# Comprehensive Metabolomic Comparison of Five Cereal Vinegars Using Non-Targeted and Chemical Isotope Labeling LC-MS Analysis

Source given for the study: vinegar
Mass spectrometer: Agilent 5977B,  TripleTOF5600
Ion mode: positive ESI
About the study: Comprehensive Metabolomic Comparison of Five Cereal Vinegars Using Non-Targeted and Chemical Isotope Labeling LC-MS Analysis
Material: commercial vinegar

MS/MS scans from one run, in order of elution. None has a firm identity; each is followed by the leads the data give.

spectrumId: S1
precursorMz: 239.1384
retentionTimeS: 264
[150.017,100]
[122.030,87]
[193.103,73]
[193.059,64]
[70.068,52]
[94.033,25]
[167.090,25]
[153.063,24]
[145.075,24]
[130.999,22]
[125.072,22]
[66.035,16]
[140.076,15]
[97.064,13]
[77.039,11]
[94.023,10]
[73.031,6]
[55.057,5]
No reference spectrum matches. Formula: undetermined. Low-mass fragments fit 125.072 C6H9N2O+, 77.039 C6H5+, 66.035 C4H4N+.

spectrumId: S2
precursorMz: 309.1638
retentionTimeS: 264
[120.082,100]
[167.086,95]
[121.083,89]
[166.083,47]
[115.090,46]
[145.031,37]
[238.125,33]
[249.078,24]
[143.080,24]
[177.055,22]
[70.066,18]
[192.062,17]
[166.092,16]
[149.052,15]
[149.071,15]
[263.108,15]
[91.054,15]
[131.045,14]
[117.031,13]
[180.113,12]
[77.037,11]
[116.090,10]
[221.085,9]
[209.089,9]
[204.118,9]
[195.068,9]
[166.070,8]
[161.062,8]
Composition C15H22N3O4+; not identified further. The selected precursor is its M+1 isotope peak.

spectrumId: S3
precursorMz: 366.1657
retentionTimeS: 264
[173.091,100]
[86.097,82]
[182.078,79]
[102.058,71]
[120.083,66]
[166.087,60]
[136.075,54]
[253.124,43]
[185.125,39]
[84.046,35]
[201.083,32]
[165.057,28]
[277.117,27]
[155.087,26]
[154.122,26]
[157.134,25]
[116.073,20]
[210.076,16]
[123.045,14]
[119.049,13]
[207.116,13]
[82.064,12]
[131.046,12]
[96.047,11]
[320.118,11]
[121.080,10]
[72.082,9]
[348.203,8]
Best ion formula, uncertain: C17H24N3O6+. The call may need more than this one scan.

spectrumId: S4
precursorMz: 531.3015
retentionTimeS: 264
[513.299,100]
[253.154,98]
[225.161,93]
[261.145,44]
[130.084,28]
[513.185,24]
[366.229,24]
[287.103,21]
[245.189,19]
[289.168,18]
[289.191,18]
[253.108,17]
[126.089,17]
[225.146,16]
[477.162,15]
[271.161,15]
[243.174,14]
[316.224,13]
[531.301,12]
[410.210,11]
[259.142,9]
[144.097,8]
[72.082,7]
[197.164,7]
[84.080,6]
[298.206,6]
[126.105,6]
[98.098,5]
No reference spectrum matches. Formula: undetermined. Low-mass fragments fit 84.080 C5H10N+, 72.082 C4H10N+.

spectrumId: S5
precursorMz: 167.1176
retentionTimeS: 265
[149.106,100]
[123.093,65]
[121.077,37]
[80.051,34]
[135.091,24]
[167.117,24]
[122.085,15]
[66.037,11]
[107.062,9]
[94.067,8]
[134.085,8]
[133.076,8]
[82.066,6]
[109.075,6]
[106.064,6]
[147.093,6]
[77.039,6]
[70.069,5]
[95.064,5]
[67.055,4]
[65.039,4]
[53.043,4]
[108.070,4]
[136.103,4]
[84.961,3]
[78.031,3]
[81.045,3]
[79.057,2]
C9H15N2O+; most likely C9H14N2O as [M+H]+. No structure assigned.

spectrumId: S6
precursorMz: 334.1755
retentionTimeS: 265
[120.080,100] "C8H10N+"
[116.071,58] "C5H10NO2+"
[191.117,30] "C11H15N2O+"
[70.066,25] "C4H8N+"
[187.111,15] "C13H15O+"
[103.055,12] "C8H7+"
[316.128,11]
[288.161,9]
[119.051,7]
[219.119,5]
[288.125,5] "C16H18NO4+ (loss of CH6N2)"
[272.131,5]
[77.039,5] "C6H5+"
[93.073,5]
[317.142,4]
[245.132,4]
[217.093,4]
[193.096,3]
[182.086,3]
[142.066,3]
[243.133,3]
[242.069,3]
[242.100,3]
[228.073,3]
[201.096,3]
[167.077,2]
[162.094,2]
[81.036,2]
Tentatively Phe-Ala-Pro, CC(NC(=O)C(N)Cc1ccccc1)C(=O)N1CCCC1C(=O)O or a related isomer (C17H23N3O4, [M+H]+). Class: Polypeptides. Confidence 0.63.
Candidates for C17H23N3O4 [M+H]+, with the chance of each: Phe-Ala-Pro, CC(NC(=O)C(N)Cc1ccccc1)C(=O)N1CCCC1C(=O)O, p=63%; Ala-Phe-Pro, CC(N)C(=O)NC(Cc1ccccc1)C(=O)N1CCCC1C(=O)O, p=6%; something else, p=31%

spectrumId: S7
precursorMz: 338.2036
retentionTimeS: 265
[179.081,100]
[239.136,66] "C10H20N2NaO3+ (loss of C5H9NO)"
[136.039,37] "C7H6NO2+"
[225.082,13]
[297.056,12]
[243.128,10]
[211.056,9]
[207.071,9]
[162.050,9]
[140.066,9]
[207.109,8]
[139.976,7]
[150.050,7] "C3H8N3O4+"
[102.058,7]
[108.042,6] "C4H7NNaO+"
[109.053,6]
[320.187,6]
[96.043,5] "C3H7NNaO+"
[292.156,5]
[56.052,5]
[81.035,5] "C5H5O+"
[129.068,5]
[236.106,5]
[171.102,5] "C9H15O3+"
[203.040,4]
[186.053,4]
[164.069,4]
[153.097,4]
Best ion formula, uncertain: C15H29N3NaO4+. Another ion of the same compound would help confirm this. Confidence 0.65.

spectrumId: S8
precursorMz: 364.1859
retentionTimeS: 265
[176.107,100] "C11H14NO+"
[120.081,98] "C8H10N+"
[221.128,60] "C12H17N2O2+"
[116.071,44] "C5H10NO2+"
[70.067,27]
[186.092,17] "C12H12NO+"
[217.118,15] "C9H17N2O4+"
[249.112,14] "C14H17O4+"
[158.097,14] "C11H12N+"
[227.100,10]
[159.091,9] "C10H11N2+"
[142.087,8] "C7H12NO2+"
[203.119,7] "C12H15N2O+"
[249.129,7]
[199.110,6]
[185.077,5]
[74.061,5] "C3H8NO+"
[346.124,5]
[346.166,5]
[346.180,5]
[119.077,5]
[181.099,5]
[167.092,4] "C6H15O5+"
[103.053,4]
[227.110,4]
[110.063,4]
[93.069,4]
[304.165,4]
[M+H]+ of C18H25N3O5; probably Phe-Thr-Pro, CC(O)C(NC(=O)C(N)Cc1ccccc1)C(=O)N1CCCC1C(=O)O or a near isomer. Class: Carboxylic acids and derivatives. Confidence 0.72.
Candidates for C18H25N3O5 [M+H]+, with the chance of each: Phe-Thr-Pro, CC(O)C(NC(=O)C(N)Cc1ccccc1)C(=O)N1CCCC1C(=O)O, p=72%; something else, p=28%

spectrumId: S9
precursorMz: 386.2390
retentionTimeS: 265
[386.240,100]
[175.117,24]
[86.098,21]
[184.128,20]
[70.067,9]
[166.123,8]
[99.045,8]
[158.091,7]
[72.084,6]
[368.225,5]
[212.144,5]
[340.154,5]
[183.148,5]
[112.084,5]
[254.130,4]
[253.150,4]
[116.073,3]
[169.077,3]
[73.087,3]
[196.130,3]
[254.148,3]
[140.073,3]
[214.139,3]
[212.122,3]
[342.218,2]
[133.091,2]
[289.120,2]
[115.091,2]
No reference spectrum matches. Formula: undetermined. Low-mass fragments fit 99.045 C5H7O2+.

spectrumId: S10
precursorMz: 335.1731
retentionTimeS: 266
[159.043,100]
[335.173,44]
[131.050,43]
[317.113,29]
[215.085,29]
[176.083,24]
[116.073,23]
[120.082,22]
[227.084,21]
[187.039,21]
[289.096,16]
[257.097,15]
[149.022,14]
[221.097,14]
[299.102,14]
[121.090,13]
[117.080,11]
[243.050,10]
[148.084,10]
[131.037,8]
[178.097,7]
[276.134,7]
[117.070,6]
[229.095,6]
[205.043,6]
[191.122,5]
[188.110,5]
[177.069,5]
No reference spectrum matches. Formula: undetermined. Low-mass fragments fit 120.082 C8H10N+, 117.070 C9H9+.

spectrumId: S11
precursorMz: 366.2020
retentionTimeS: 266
[366.203,100] "precursor"
[86.097,83] "C5H12N+"
[173.091,41] "C7H13N2O3+"
[249.160,40] "C14H21N2O2+"
[157.133,37] "C8H17N2O+"
[182.082,33] "C9H12NO3+"
[84.044,32] "C4H6NO+"
[295.130,30] "C14H19N2O5+ (loss of C4H9N)"
[136.078,29]
[165.053,27] "C7H7N3O2+•"
[185.131,27]
[96.044,25] "C5H6NO+"
[120.078,24] "C3H10N3O2+"
[201.089,23] "C11H11N3O+•"
[155.078,21]
[154.124,18] "C9H16NO+"
[72.082,17]
[348.133,16]
[102.055,15] "C4H8NO2+"
[69.070,13] "C5H9+"
[141.102,12] "C7H13N2O+"
[169.094,11]
[277.125,10]
[231.114,9] "C13H15N2O2+"
[91.056,9]
[253.109,8] "C13H17O5+"
[302.152,8]
[119.046,8] "C3H7N2O3+"
Best ion formula, uncertain: C18H28N3O5+. Confidence 0.68.
Candidates for C18H27N3O5 [M+H]+, with the chance of each: Leu-Ala-Tyr, CC(C)CC(N)C(=O)NC(C)C(=O)NC(Cc1ccc(O)cc1)C(=O)O, p=13%; Ile-Ala-Tyr, CCC(C)C(N)C(=O)NC(C)C(=O)NC(Cc1ccc(O)cc1)C(=O)O, p=11%; Ala-Leu-Tyr, CC(C)CC(NC(=O)C(C)N)C(=O)NC(Cc1ccc(O)cc1)C(=O)O, p=8%; Ala-Ile-Tyr, CCC(C)C(NC(=O)C(C)N)C(=O)NC(Cc1ccc(O)cc1)C(=O)O, p=5%; something else, p=63%

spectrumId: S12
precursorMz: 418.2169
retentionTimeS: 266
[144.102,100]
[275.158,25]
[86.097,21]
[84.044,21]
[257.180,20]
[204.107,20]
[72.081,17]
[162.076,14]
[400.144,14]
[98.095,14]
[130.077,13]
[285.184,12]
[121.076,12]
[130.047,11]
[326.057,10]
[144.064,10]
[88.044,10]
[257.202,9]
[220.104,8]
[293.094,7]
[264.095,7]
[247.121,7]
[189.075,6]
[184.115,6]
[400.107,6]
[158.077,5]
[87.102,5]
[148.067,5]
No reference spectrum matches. Formula: undetermined. Low-mass fragments fit 121.076 C7H9N2+, 86.097 C5H12N+, 72.081 C4H10N+.

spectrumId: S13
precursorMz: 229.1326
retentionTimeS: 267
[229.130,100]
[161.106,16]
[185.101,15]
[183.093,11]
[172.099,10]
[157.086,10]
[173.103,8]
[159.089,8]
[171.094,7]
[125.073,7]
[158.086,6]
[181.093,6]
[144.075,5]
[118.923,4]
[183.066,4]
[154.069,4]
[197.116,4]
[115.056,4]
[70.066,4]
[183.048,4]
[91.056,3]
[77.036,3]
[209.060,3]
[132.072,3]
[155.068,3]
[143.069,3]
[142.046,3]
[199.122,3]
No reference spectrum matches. Formula: undetermined. Precursor loses CH2O to 199.122. Low-mass fragments fit 70.066 C4H8N+.

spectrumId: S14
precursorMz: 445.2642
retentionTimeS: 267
[233.112,100] "C9H17N2O5+"
[213.160,65] "C11H21N2O2+"
[86.097,59] "C5H12N+"
[185.161,52]
[312.219,39] "C17H30NO4+"
[72.082,36] "C4H10N+"
[116.074,34]
[381.181,21]
[297.038,16]
[164.067,16] "C4H10N3O4+"
[171.157,11]
[199.128,11]
[298.106,11] "C14H18O7+•"
[341.020,10]
[199.148,9] "C15H19+"
[312.151,8]
[287.114,8] "C13H19O7+"
[245.188,7]
[132.068,7]
[229.155,7] "C11H21N2O3+"
[201.126,7]
[155.980,6]
[307.084,5]
[73.049,5]
[69.074,5]
[251.150,5]
[227.089,5] "C6H15N2O7+"
[182.078,4] "C4H12N3O5+"
C20H37N4O7+; most likely C20H36N4O7 as [M+H]+. No structure assigned. Confidence 0.81.

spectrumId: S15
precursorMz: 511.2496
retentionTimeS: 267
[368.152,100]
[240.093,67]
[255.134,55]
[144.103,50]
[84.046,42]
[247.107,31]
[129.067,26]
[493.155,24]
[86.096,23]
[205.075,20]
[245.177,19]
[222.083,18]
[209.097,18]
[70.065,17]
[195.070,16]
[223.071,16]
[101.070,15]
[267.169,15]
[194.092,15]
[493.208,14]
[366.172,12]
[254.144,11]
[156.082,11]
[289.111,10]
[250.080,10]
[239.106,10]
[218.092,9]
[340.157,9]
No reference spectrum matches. Formula: undetermined. Low-mass fragments fit 156.082 C11H10N+, 144.103 C7H14NO2+, 86.096 C5H12N+, 70.065 C4H8N+.

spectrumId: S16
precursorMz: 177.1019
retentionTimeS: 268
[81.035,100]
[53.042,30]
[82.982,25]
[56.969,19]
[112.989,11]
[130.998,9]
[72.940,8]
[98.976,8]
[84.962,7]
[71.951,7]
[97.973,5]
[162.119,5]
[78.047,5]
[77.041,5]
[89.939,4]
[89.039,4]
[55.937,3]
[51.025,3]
C10H13N2O+; most likely C10H12N2O as [M+H]+. No structure assigned. Some main peaks are unassigned, so the spectrum may be mixed.

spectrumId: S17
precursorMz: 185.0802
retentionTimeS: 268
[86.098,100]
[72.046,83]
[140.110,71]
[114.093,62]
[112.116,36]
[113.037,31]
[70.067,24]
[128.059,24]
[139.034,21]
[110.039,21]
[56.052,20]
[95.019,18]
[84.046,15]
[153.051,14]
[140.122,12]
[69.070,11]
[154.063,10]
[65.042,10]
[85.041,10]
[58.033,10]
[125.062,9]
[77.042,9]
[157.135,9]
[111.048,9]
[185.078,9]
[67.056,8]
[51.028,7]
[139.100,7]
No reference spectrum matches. Formula: undetermined. Low-mass fragments fit 69.070 C5H9+.

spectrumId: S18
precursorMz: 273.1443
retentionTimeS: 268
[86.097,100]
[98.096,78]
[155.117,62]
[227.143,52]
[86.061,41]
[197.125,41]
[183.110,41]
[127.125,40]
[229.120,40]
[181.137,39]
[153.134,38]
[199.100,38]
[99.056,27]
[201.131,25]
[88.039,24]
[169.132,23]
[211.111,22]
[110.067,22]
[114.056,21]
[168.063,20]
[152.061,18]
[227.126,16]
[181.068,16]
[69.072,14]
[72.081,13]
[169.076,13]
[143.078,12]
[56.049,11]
C12H21N2O5+; most likely C12H20N2O5 as [M+H]+. No structure assigned.

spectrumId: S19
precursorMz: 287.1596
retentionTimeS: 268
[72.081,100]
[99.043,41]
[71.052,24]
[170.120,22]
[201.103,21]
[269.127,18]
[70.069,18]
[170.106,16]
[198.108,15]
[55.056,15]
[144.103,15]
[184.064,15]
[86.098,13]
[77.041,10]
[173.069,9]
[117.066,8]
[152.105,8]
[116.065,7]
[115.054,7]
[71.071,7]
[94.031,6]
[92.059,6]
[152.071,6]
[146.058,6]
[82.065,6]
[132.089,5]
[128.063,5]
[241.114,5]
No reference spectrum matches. Ranked ion formulas (unconfirmed): C13H23N2O5+ (56% of fragment height). Low-mass fragments fit 144.103 C7H14NO2+, 117.066 C4H9N2O2+, 115.054 C9H7+, 82.065 C5H8N+, 72.081 C4H10N+.
